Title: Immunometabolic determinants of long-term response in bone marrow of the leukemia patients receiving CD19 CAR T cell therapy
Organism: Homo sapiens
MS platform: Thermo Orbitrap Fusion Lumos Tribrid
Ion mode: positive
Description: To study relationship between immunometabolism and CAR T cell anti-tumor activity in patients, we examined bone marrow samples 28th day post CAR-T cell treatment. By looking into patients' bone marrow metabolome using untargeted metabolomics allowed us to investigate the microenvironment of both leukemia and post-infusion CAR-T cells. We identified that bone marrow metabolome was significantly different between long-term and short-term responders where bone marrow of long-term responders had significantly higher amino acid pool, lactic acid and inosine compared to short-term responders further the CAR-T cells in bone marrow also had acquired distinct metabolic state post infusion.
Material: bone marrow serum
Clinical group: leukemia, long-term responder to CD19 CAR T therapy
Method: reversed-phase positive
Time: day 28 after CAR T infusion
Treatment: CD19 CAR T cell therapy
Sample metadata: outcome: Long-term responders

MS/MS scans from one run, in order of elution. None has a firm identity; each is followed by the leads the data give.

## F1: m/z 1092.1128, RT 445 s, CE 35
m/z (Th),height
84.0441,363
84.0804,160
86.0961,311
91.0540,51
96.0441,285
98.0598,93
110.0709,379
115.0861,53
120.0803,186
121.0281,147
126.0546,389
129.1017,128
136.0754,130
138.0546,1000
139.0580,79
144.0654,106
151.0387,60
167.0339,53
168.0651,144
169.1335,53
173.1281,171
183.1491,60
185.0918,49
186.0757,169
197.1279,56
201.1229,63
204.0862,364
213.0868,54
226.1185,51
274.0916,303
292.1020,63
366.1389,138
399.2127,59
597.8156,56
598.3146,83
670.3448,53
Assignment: Not annotated.

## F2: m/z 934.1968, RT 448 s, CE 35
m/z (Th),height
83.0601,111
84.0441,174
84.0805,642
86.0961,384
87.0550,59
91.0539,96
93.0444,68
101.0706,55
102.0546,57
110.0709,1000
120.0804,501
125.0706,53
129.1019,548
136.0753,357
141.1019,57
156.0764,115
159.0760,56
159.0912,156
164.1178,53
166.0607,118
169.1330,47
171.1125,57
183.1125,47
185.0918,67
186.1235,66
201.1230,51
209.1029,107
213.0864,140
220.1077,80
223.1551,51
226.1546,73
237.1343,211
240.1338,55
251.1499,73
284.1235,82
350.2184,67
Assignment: Not annotated. The spectrum may be mixed.

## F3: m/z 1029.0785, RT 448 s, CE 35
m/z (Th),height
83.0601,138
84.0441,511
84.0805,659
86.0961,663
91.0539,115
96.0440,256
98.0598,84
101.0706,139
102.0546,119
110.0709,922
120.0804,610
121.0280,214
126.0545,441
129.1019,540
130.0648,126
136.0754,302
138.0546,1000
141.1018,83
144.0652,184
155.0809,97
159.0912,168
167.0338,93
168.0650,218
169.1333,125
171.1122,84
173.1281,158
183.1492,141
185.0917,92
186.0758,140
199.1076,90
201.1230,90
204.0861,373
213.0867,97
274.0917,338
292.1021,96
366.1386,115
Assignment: Not annotated.

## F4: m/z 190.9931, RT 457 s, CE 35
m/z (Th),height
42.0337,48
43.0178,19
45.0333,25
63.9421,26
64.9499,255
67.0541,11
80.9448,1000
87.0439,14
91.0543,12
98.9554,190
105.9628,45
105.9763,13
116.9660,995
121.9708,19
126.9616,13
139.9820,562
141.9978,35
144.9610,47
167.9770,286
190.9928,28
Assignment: Reads as inorganic or metal-containing ion.

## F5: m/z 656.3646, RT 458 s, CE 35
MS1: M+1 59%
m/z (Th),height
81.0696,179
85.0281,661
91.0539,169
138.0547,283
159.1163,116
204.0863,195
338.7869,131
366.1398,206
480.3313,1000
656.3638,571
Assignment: Losses from the precursor: C6H8O6 to 480.3313. Tentative formulas, best first: C33H54NO12+ (score 0.85, explains 83%). Assuming C33H54NO12+: peaks explained: 480.3313 C27H46NO6+, 204.0863 C8H14NO5+, 159.1163 C12H15+, 91.0539 C7H7+, 85.0281 C4H5O2+, 81.0696 C6H9+.

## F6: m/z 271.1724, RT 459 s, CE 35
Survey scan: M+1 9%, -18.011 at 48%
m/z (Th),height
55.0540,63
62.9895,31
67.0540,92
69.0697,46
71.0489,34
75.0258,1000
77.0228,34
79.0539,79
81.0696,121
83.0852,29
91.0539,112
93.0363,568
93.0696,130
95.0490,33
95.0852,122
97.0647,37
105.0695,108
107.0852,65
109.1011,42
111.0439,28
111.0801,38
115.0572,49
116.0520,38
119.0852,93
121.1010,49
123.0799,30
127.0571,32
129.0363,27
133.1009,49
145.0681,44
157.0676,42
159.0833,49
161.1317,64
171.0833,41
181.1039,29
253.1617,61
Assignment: Tentative formulas, best first: C15H27O2S+ (score 0.89, explains 100%). Assuming C15H27O2S+: fragments: 253.1617 C15H25OS+, 171.0833 C9H15OS+, 161.1317 C12H17+, 159.0833 C8H15OS+, 157.0676 C8H13OS+, 145.0681 C7H13OS+, 133.1009 C10H13+, 121.1010 C9H13+, 119.0852 C9H11+, 115.0572 C6H11S+, 109.1011 C8H13+, 107.0852 C8H11+, 105.0695 C8H9+, 95.0852 C7H11+, 93.0696 C7H9+, 93.0363 C3H9OS+, 91.0539 C7H7+, 81.0696 C6H9+, 79.0539 C6H7+, 75.0258 C3H7S+, 69.0697 C5H9+, 67.0540 C5H7+, 55.0540 C4H7+.

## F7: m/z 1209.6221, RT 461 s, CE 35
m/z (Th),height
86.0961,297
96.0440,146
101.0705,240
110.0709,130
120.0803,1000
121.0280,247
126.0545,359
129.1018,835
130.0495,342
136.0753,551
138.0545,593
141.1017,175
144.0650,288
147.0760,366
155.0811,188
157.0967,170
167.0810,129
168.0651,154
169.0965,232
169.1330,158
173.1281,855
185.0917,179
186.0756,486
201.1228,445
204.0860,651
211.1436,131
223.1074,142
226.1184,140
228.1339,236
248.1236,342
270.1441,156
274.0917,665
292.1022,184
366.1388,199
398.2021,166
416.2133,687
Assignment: Unassigned. The spectrum may be mixed.

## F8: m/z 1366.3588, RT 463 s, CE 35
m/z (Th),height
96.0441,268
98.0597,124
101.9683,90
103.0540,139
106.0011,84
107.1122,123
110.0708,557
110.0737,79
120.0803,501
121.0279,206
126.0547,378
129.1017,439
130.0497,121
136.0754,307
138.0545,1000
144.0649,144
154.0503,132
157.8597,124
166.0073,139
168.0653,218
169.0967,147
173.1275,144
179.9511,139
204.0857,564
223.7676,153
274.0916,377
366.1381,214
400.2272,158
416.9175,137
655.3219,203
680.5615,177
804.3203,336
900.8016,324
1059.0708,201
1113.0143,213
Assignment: No confident match or formula.
